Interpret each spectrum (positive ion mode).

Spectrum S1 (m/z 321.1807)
303.1699 4
275.1766 7 C16H23N2O2+ (CH2O2 lost)
251.0586 4
233.1659 7 C14H21N2O+ (C3H4O3 lost)
196.0975 21 C10H14NO3+
179.0923 7
178.0871 36 C10H12NO2+
169.1050 10
168.1029 57 C9H14NO2+
166.0874 5 C9H12NO2+
151.0959 11
150.0919 100 C9H12NO+
137.0820 6
136.0765 52 C8H10NO+
134.0975 5 C9H12N+
126.0920 28 C7H12NO+
108.0819 59 C7H10N+
83.0881 16
Interpretation: Ion C17H25N2O4+, likely [M+H]+ of C17H24N2O4; structure open. Estimated probability 0.90. RT 4.0 min.

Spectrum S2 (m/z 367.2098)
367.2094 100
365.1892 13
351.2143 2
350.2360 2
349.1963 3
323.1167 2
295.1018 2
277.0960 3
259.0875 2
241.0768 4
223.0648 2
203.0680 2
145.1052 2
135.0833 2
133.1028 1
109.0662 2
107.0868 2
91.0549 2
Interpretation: Ion formula probably C18H32NaO6+. This scan alone may not settle the call. RT 4.0 min.

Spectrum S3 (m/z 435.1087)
435.1046 10
433.2327 9
419.2505 7
418.1033 23
417.0972 100 C24H17O7+ (H2O lost)
402.0768 17 C23H14O7+•
399.1411 9
399.0862 31 C24H15O6+ (2 H2O lost)
385.0700 8
324.0631 8
323.0540 51
311.0565 16 C17H11O6+
265.0850 7
153.0191 7 C7H5O4+
147.0449 7 C9H7O2+
124.0387 12
107.0866 8 C8H11+
107.0500 20 C7H7O+
Interpretation: Ion C24H19O8+, likely [M+H]+ of C24H18O8; structure open. Estimated probability 0.73. RT 4.1 min.
Possible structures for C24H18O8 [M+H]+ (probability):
  40% Knipholone, COc1cc(O)c(-c2c(C)cc(O)c3c2C(=O)c2cccc(O)c2C3=O)c(O)c1C(C)=O
  3% COc1c(C(C)=O)c(O)cc(O)c1-c1c(C)cc(O)c2c1C(=O)c1cccc(O)c1C2=O
  3% COc1cc(O)c(C(C)=O)c(O)c1-c1c(C)cc(O)c2c1C(=O)c1cccc(O)c1C2=O
  54% not listed

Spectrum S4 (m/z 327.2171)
291.1964 29 C18H27O3+ (2 H2O lost)
269.0820 100
149.0967 22 C10H13O+
147.1158 17
145.1004 13
133.1019 13 C10H13+
131.0877 17
129.0701 13 C10H9+
125.0964 13 C8H13O+
123.0814 38 C8H11O+
121.1028 16 C9H13+
121.0641 14
109.0652 14 C7H9O+
105.0706 15 C8H9+
95.0882 15
93.0703 14 C7H9+
91.0552 13 C7H7+
81.0708 18 C6H9+
Interpretation: Ion formula probably C18H31O5+. Estimated probability 0.78. RT 4.1 min.

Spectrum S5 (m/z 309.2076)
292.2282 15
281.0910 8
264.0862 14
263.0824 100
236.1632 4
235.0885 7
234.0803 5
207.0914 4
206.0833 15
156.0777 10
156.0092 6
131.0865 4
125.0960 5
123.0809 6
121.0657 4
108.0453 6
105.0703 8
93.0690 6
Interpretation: Ion formula probably C18H29O4+. This scan alone may not settle the call. Some main peaks are unassigned, so the spectrum may be mixed. RT 4.1 min.

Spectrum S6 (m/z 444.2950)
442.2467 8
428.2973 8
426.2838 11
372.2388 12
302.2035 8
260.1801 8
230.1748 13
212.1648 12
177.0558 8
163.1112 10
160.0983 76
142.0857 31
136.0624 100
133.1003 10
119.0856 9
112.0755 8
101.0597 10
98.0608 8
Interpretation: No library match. No formula scored well. By mass alone: 160.0983 C7H14NO3+, 119.0856 C9H11+. RT 4.2 min.

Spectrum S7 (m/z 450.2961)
450.2967 100 C24H40N3O5+ precursor
448.2681 6
430.2769 6
413.2225 5
406.3056 6
405.2917 11
404.2920 34 C23H38N3O3+ (CH2O2 lost)
187.1127 5 C13H15O+
156.0777 32 C6H10N3O2+
145.1021 8 C11H13+
144.1013 6
137.0619 6
136.0621 14 C4H10NO4+
119.0841 5
111.0752 5
110.0722 64 C5H8N3+
107.0867 5 C8H11+
79.0553 6 C6H7+
Interpretation: Ion formula probably C24H40N3O5+. Estimated probability 0.80. RT 4.3 min.

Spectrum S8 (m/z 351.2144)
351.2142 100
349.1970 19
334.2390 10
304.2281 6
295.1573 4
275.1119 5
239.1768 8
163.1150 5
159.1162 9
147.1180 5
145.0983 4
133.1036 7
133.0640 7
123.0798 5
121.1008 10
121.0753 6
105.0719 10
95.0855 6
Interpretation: Ion formula probably C18H32NaO5+. Another ion of the same compound would help confirm this. RT 4.3 min.

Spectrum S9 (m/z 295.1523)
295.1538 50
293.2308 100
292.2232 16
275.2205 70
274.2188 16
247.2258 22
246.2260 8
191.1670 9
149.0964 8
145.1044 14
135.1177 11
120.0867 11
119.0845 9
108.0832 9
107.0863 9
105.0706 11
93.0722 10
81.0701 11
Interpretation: Ion formula probably C16H23O5+. This spectrum alone may not be enough to confirm it. Some main peaks are unassigned, so the spectrum may be mixed. RT 4.3 min.

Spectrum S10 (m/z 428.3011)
428.3007 19 C23H42NO6+ precursor
426.2541 15
425.2895 7
411.3211 8
356.2431 45 C19H34NO5+ (C4H8O lost)
338.2344 15 C19H32NO4+ (C4H10O2 lost)
242.1783 17 C13H24NO3+
231.1475 13
224.1613 7
195.1400 13 C12H19O2+
145.1053 13
144.1030 100 C7H14NO2+
126.0908 31
118.0858 17
101.0598 14 C5H9O2+
100.0770 19 C5H10NO+
98.0965 21 C6H12N+
84.0816 12 C5H10N+
Interpretation: Ion formula probably C23H42NO6+. Estimated probability 0.70. RT 4.3 min.

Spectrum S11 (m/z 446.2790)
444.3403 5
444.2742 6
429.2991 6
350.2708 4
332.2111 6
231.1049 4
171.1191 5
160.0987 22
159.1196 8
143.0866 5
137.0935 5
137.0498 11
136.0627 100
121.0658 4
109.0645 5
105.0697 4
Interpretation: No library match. No formula scored well. By mass alone: 160.0987 C7H14NO3+, 143.0866 C11H11+. RT 4.4 min.

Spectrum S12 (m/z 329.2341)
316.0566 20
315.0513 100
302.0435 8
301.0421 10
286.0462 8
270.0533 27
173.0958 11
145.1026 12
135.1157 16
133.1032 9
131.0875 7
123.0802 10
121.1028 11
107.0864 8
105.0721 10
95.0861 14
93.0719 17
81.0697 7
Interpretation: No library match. No formula scored well. By mass alone: 121.1028 C9H13+, 107.0864 C8H11+, 95.0861 C7H11+. RT 4.6 min.

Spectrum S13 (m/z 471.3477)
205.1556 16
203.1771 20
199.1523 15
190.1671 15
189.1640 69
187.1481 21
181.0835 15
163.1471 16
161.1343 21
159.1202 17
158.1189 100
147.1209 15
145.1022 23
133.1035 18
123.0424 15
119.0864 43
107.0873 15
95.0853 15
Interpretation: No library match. No formula scored well. By mass alone: 161.1343 C12H17+, 145.1022 C11H13+, 119.0864 C9H11+, 107.0873 C8H11+. RT 4.7 min.

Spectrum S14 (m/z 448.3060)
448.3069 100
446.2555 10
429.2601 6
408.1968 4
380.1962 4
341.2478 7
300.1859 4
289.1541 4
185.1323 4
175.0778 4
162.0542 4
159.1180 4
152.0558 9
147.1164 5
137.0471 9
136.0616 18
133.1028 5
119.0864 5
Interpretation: Ion formula probably C26H42NO5+. RT 4.7 min.

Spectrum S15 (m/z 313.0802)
313.0810 25 C14H12F3N2O3+ precursor
296.0733 16
295.0703 100 C14H10F3N2O2+ (H2O lost)
280.0457 24 C13H7F3N2O2+•
275.0626 5 C14H9F2N2O2+ (H3FO lost)
226.0761 4
Interpretation: Likely 5-Hydroxyflunixin, Cc1c(Nc2ncc(O)cc2C(=O)O)cccc1C(F)(F)F (C14H11F3N2O3, [M+H]+). Likely class: Benzene and substituted derivatives. Estimated probability 0.89. RT 4.7 min.
Possible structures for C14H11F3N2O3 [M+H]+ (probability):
  89% 5-Hydroxyflunixin, Cc1c(Nc2ncc(O)cc2C(=O)O)cccc1C(F)(F)F
  11% not listed

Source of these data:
Organism: Diceros bicornis
Mass spectrometer: maXis
Preparation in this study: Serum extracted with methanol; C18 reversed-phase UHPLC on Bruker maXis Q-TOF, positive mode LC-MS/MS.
Sample: extract: methanol; material: serum
Dataset: SD Zoo - Rhino serum - 2020
